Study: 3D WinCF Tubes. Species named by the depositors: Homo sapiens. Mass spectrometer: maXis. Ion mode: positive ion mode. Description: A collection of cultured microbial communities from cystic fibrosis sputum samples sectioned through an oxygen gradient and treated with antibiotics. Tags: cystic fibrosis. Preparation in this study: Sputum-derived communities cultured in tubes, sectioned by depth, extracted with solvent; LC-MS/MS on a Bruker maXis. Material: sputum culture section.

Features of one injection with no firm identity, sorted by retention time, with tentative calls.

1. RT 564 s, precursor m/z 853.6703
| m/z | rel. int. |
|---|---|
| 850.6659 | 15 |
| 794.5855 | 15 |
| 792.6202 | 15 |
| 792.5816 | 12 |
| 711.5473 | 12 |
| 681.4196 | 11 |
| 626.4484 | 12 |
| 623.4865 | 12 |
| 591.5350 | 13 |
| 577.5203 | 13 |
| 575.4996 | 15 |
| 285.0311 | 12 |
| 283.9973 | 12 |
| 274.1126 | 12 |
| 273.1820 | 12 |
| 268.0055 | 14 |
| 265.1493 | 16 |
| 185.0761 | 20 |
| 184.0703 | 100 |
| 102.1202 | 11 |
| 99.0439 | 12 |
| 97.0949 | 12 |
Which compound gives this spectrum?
Ion formula probably C49H94N2O7P+. This scan alone may not settle the call.

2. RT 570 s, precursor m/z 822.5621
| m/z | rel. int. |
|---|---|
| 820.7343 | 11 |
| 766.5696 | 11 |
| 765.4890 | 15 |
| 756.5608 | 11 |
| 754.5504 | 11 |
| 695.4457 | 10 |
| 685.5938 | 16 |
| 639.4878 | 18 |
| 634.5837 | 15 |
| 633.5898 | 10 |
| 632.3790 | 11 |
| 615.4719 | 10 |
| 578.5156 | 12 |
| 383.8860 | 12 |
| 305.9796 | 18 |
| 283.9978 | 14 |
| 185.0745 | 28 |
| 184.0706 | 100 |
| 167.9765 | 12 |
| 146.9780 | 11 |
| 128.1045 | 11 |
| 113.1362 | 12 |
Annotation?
Ion formula probably C46H81NO9P+.

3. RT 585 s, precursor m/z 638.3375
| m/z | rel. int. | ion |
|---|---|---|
| 622.3117 | 17 |  |
| 621.3120 | 39 | C33H51O7P2+ (loss of NH3) |
| 566.2534 | 12 |  |
| 565.2476 | 39 | C29H43O7P2+ (loss of C4H11N) |
| 510.1895 | 28 |  |
| 509.1866 | 100 | C25H35O7P2+ |
| 454.1293 | 7 |  |
| 453.1229 | 29 | C21H27O7P2+ |
| 433.1539 | 8 | C19H31O7P2+ |
| 336.1813 | 6 |  |
| 335.1758 | 27 |  |
| 280.1187 | 7 |  |
| 279.1137 | 37 |  |
| 272.2062 | 9 |  |
| 271.2032 | 27 | C19H27O+ |
| 243.1722 | 6 | C17H23O+ |
| 241.0588 | 7 |  |
| 223.0509 | 34 | C11H12O3P+ |
| 215.1403 | 26 |  |
| 213.1634 | 8 | C16H21+ |
| 205.0435 | 6 |  |
| 193.0365 | 6 |  |
Identity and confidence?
Ion formula probably C33H54NO7P2+.
Candidates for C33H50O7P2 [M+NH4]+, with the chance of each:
CC(C)(C)c1ccc(OP2OCC3(CO2)COP(=O)(Oc2ccc(C(C)(C)C)cc2C(C)(C)C)OC3)c(C(C)(C)C)c1, p=0.12
not listed, p=0.88

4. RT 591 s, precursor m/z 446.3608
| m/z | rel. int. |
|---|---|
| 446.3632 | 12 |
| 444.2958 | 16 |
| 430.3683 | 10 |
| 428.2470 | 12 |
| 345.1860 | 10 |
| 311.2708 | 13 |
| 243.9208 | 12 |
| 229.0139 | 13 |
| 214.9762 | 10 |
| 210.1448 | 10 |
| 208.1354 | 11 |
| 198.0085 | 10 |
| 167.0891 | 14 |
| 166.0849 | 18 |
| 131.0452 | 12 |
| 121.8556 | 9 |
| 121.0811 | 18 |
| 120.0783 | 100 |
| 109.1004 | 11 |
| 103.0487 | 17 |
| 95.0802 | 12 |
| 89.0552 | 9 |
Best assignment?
Composition C28H48NO3+; not identified further.

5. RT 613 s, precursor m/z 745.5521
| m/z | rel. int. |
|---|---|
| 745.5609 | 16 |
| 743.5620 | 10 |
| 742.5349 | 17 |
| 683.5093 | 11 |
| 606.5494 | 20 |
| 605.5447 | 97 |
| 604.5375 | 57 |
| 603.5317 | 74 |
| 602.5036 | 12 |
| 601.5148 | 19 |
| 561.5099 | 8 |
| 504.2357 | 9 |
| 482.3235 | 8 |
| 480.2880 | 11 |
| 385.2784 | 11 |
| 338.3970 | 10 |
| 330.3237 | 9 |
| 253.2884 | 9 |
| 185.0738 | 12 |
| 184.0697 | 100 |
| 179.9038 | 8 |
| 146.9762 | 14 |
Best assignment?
Ion formula probably C40H78N2O8P+.

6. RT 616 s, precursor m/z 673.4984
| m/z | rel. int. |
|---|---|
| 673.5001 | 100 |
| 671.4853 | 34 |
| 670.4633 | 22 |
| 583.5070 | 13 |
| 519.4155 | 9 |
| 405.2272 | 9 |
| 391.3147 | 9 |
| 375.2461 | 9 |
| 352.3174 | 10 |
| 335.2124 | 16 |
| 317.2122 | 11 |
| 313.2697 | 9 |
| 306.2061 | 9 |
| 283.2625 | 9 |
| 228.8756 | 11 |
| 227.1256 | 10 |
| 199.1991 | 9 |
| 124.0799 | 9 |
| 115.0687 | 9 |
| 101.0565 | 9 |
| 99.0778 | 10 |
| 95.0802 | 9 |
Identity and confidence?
Ion formula probably C39H70NaO7+. Another ion of the same compound would help confirm this.

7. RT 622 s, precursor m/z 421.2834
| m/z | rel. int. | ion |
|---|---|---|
| 421.2853 | 5 | C27H37N2O2+ precursor |
| 385.2507 | 3 |  |
| 351.2083 | 10 | C22H27N2O2+ (loss of C5H10) |
| 350.1985 | 19 |  |
| 309.1553 | 17 |  |
| 308.1464 | 16 |  |
| 292.1912 | 3 |  |
| 292.1300 | 4 | C19H18NO2+ |
| 291.1693 | 3 |  |
| 266.1153 | 3 |  |
| 253.0937 | 3 |  |
| 252.0827 | 29 |  |
| 251.0789 | 100 | C15H11N2O2+ |
| 250.8651 | 3 |  |
| 250.1351 | 3 |  |
| 244.0418 | 3 |  |
| 239.0776 | 9 |  |
| 238.0717 | 4 |  |
| 226.0751 | 3 |  |
| 209.0539 | 3 |  |
| 208.0692 | 5 |  |
| 110.0660 | 3 |  |
What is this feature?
Likely formula C27H36N2O2 ([M+H]+, ion C27H37N2O2+). This scan alone may not settle the call.
Candidates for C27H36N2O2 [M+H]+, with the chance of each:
1-(2-ethylhexylamino)-4-(pentylamino)anthracene-9,10-dione, CCCCCNc1ccc(NCC(CC)CCCC)c2c1C(=O)c1ccccc1C2=O, p=0.30
CCCCC(CC)CNc1ccc(NCCC(C)C)c2c1C(=O)c1ccccc1C2=O, p=0.13
not listed, p=0.57

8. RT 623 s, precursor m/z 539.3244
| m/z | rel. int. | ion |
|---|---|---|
| 539.3267 | 24 | C31H49NaO4P+ precursor |
| 521.2827 | 10 |  |
| 500.2711 | 10 |  |
| 499.2754 | 41 |  |
| 498.2797 | 32 |  |
| 497.2798 | 100 | C28H43NaO4P+ (loss of C3H6) |
| 451.2526 | 11 |  |
| 443.2313 | 9 |  |
| 442.2123 | 14 |  |
| 441.2182 | 27 | C24H35NaO4P+ (loss of C7H14) |
| 397.3658 | 10 |  |
| 364.3138 | 10 |  |
| 300.3351 | 11 |  |
| 282.2817 | 23 |  |
| 281.2952 | 10 |  |
| 257.1895 | 10 | C18H25O+ |
| 256.2562 | 10 |  |
| 252.0129 | 10 |  |
| 199.0496 | 9 |  |
| 139.1069 | 10 |  |
| 133.0890 | 9 |  |
| 95.0842 | 10 |  |
What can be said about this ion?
Ion formula probably C31H49NaO4P+. Another ion of the same compound would help confirm this.
